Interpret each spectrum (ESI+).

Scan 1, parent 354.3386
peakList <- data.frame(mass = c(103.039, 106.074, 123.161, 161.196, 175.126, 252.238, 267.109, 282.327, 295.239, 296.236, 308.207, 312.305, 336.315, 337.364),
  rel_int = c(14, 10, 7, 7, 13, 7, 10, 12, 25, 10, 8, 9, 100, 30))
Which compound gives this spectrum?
Best ion formula, uncertain: C22H44NO2+. Much of the strong signal is not assigned to this ion. tR 539 s.

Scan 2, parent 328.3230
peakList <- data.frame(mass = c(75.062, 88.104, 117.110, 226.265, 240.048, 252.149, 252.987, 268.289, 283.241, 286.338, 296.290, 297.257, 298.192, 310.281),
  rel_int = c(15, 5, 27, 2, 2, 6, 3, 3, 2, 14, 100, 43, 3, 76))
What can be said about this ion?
Best ion formula, uncertain: C20H42NO2+. Much of the strong signal is not assigned to this ion. tR 539 s.

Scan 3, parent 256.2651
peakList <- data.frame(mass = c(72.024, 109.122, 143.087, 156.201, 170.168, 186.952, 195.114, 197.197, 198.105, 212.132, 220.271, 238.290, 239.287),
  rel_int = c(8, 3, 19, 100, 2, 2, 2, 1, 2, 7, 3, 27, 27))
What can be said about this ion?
Best ion formula, uncertain: C16H34NO+. This scan alone may not settle the call. Much of the strong signal is not assigned to this ion. tR 542 s.

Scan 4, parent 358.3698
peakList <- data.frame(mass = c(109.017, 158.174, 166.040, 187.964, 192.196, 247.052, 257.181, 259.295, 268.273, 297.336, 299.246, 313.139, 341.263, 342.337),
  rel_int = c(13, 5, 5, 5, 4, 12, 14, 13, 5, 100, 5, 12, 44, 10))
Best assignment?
Best ion formula, uncertain: C22H48NO2+. tR 544 s.

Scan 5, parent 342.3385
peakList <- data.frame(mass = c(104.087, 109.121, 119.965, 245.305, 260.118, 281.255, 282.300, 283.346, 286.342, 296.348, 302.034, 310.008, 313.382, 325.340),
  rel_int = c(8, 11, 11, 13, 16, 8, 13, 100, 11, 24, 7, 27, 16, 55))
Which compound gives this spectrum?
Best ion formula, uncertain: C21H44NO2+. Much of the strong signal is not assigned to this ion. tR 545 s.

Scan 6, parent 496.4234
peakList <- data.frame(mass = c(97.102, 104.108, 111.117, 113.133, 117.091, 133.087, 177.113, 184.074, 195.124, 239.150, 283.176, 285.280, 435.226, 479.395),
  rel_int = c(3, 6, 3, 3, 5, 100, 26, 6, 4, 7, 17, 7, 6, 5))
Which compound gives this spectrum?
Assigned ions: 283.176 C12H27O7+, 239.150 C10H23O6+, 117.091 C6H13O2+. [M+NH4]+ of C26H54O7; a weak lead is 3,6,9,12,15,18-Hexaoxadotriacontan-1-ol, CCCCCCCCCCCCCCOCCOCCOCCOCCOCCOCCO or something close to it. Likely class: Organooxygen compounds. tR 546 s.
Chance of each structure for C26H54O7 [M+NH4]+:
  3,6,9,12,15,18-Hexaoxadotriacontan-1-ol, CCCCCCCCCCCCCCOCCOCCOCCOCCOCCOCCO, p=41%
  CCCCCCCCCCCCC(C)OCCOCCOCCOCCOCCOCCO (in silico), p=7%
  not listed, p=52%

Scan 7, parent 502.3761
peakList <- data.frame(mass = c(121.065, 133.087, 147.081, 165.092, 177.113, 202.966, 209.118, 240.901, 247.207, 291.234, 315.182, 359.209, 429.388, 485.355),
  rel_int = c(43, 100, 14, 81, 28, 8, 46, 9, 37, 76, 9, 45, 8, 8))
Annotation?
Fragment formulas: 359.209 C18H31O7+, 247.207 C17H27O+, 209.118 C12H17O3+, 165.092 C10H13O2+, 147.081 C10H11O+, 121.065 C8H9O+. [M+NH4]+ of C27H48O7; a weak lead is CCCCCCCCCc1ccc(OCCOCCOCCOCCOCCOCCO)cc1 or something close to it. Likely class: Benzene and substituted derivatives. tR 547 s.
Chance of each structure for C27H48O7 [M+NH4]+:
  CCCCCCCCCc1ccc(OCCOCCOCCOCCOCCOCCO)cc1, p=37%
  CCCCCCC(C)(C)c1ccc(OCCOCCOCCOCCOCCOCCO)cc1, p=29%
  CCC(C)CCC(CC)c1ccc(OCCOCCOCCOCCOCCOCCO)cc1, p=4%
  not listed, p=30%

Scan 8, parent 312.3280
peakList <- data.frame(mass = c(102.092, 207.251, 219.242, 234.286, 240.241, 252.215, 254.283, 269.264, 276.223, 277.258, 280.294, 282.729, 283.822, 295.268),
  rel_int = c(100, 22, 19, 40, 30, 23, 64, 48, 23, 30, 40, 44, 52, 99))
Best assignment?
Best ion formula, uncertain: C20H42NO+. Much of the strong signal is not assigned to this ion. tR 551 s.

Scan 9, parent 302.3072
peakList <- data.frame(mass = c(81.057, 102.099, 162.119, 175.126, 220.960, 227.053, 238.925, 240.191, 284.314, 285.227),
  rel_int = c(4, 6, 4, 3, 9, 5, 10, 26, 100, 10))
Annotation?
Best ion formula, uncertain: C18H40NO2+. Much of the strong signal is not assigned to this ion. tR 551 s.

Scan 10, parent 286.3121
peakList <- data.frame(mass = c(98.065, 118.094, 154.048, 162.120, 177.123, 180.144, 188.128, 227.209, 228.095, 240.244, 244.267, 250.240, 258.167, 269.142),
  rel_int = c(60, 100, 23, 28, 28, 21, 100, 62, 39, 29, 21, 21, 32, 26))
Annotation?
Best ion formula, uncertain: C18H40NO+. This scan alone may not settle the call. Much of the strong signal is not assigned to this ion. tR 552 s.

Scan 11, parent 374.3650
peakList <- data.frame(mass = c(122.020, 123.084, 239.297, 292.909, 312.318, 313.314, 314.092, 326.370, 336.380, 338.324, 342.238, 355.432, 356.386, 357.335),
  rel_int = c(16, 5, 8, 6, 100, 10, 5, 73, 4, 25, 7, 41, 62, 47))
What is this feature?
Best ion formula, uncertain: C22H48NO3+. Much of the strong signal is not assigned to this ion. tR 555 s.

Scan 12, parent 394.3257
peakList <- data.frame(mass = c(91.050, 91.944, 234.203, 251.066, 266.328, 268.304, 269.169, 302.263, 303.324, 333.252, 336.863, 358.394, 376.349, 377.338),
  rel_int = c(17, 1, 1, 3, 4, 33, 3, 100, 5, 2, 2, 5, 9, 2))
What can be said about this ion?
Best ion formula, uncertain: C25H45ClN+. This scan alone may not settle the call. tR 556 s.

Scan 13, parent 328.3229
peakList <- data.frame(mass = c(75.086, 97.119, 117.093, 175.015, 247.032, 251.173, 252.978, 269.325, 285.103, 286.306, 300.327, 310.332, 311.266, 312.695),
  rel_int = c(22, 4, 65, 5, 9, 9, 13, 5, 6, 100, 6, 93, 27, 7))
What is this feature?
Ion formula C20H42NO2+; adduct and structure open. Much of the strong signal is not assigned to this ion. tR 562 s.

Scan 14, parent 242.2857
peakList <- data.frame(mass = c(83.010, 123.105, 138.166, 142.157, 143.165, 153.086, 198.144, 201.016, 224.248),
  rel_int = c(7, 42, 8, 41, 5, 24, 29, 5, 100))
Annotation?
Best ion formula, uncertain: C16H36N+. tR 562 s.

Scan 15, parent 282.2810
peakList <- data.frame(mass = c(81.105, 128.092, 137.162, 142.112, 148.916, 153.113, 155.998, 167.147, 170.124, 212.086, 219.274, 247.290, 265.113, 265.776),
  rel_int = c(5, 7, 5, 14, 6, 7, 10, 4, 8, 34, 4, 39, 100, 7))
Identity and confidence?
Ion formula C18H36NO+; adduct and structure open. This scan alone may not settle the call. Much of the strong signal is not assigned to this ion. tR 564 s.

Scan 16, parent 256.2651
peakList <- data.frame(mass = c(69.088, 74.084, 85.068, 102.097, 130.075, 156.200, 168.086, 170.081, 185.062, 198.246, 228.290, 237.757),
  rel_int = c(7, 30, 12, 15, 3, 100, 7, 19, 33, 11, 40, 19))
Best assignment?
Best ion formula, uncertain: C16H34NO+. This scan alone may not settle the call. Much of the strong signal is not assigned to this ion. tR 565 s.

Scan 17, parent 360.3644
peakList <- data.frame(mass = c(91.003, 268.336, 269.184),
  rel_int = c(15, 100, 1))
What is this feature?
Best ion formula, uncertain: C25H46N+. Much of the strong signal is not assigned to this ion. tR 566 s.

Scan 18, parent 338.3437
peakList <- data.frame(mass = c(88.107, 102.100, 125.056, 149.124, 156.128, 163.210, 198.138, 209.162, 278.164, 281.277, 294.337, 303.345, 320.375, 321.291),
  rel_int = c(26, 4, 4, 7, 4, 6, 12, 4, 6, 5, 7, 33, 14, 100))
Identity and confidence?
Best ion formula, uncertain: C22H44NO+. This scan alone may not settle the call. Much of the strong signal is not assigned to this ion. tR 567 s.

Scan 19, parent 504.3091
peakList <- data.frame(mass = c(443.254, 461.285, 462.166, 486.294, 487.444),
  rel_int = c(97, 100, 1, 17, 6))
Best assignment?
Best ion formula, uncertain: C23H48NNaO7P+. This scan alone may not settle the call. tR 576 s.

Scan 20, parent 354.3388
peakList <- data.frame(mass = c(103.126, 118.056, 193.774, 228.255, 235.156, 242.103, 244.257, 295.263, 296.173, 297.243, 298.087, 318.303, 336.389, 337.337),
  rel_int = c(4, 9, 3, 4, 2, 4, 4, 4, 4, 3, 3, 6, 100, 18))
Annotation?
Best ion formula, uncertain: C22H44NO2+. Much of the strong signal is not assigned to this ion. tR 578 s.

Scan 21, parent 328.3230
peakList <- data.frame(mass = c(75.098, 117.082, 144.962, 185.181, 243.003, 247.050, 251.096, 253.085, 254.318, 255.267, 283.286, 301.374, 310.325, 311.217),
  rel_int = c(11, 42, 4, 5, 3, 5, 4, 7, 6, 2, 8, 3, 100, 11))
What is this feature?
Best ion formula, uncertain: C20H42NO2+. Much of the strong signal is not assigned to this ion. tR 591 s.

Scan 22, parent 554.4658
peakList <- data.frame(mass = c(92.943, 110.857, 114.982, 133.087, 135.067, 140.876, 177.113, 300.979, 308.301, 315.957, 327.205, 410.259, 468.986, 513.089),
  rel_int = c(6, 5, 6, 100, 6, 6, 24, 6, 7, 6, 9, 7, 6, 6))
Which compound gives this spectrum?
Best ion formula, uncertain: C29H64NO8+. tR 591 s.

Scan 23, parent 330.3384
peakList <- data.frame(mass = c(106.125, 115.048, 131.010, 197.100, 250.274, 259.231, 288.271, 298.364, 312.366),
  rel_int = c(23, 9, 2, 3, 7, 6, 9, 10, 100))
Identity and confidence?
Best ion formula, uncertain: C20H44NO2+. Much of the strong signal is not assigned to this ion. tR 593 s.

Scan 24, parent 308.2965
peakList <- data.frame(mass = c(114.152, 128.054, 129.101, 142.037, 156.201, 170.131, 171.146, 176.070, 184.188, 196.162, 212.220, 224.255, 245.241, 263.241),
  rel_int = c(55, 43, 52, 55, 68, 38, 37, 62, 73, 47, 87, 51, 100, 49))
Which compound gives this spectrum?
Best ion formula, uncertain: C20H38NO+. Much of the strong signal is not assigned to this ion. tR 594 s.

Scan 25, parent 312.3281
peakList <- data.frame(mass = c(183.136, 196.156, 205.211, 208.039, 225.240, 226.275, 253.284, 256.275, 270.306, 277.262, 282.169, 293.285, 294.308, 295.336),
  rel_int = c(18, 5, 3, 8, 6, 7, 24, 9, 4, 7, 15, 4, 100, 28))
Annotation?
Best ion formula, uncertain: C20H42NO+. This scan alone may not settle the call. Much of the strong signal is not assigned to this ion. tR 601 s.

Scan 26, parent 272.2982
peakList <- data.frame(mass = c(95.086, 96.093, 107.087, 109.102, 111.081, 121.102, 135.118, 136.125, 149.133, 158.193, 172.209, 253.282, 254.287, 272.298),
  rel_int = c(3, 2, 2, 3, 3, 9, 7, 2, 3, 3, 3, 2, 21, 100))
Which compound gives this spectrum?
Neutral losses: H2O to 254.287. tR 603 s.

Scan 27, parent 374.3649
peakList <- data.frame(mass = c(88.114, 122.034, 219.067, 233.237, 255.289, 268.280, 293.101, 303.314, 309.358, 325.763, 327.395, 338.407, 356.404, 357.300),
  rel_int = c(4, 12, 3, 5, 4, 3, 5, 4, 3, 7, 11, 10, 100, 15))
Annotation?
Best ion formula, uncertain: C22H48NO3+. Another ion of the same compound would help confirm this. Much of the strong signal is not assigned to this ion. tR 604 s.

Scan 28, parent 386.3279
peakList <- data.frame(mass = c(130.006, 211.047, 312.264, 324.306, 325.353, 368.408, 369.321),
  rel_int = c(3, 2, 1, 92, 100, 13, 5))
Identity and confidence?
Best ion formula, uncertain: C22H44NO4+. Much of the strong signal is not assigned to this ion. tR 605 s.

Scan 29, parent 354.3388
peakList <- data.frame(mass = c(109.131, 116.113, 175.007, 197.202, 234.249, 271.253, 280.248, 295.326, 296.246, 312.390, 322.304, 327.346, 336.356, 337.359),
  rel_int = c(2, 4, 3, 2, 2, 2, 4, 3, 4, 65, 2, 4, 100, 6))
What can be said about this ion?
Ion formula C22H44NO2+; adduct and structure open. This scan alone may not settle the call. Much of the strong signal is not assigned to this ion. tR 605 s.

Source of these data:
Species: Homo sapiens
Instrument: LTQ Orbitrap Velos
Treatment: viral protein S plasmid
Time: 48 h
Strain: HEK293T
Material: cells
Title: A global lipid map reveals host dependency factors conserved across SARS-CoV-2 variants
